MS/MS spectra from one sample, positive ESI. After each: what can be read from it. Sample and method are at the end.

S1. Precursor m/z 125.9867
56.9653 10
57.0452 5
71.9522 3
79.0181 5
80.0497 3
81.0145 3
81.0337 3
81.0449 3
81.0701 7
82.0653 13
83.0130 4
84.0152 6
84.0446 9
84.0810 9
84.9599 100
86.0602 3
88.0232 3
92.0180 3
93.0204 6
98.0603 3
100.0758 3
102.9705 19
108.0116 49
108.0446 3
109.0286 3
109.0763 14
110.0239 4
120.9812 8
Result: No annotation. Observed at 1.0 min.

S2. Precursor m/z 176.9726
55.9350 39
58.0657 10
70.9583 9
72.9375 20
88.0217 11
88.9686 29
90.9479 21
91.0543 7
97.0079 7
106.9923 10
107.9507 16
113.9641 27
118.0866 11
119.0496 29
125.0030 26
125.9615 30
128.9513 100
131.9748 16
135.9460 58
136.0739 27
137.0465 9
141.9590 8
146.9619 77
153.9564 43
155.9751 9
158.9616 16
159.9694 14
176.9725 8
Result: Reads as inorganic or metal-containing ion. (p = 0.80). Observed at 1.0 min.

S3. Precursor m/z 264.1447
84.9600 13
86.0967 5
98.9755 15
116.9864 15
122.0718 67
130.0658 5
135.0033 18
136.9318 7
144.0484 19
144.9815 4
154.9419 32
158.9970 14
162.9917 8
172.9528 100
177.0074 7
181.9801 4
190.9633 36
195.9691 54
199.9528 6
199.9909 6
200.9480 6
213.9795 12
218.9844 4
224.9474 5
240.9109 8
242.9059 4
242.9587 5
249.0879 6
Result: Ion formula probably C11H22NO6+. This spectrum alone may not be enough to confirm it. Much of the strong signal is not assigned to this ion. Observed at 1.0 min.

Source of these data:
Sample origin: Mus musculus
Instrument: Q Exactive
Study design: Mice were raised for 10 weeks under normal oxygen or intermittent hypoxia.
Material: aorta
Dataset: 2017 Mouse intermittent hypoxia (IH) - Aorta & pulmonary artery
Tags: intermittent hypoxia, Pulmonary Artery, Aorta
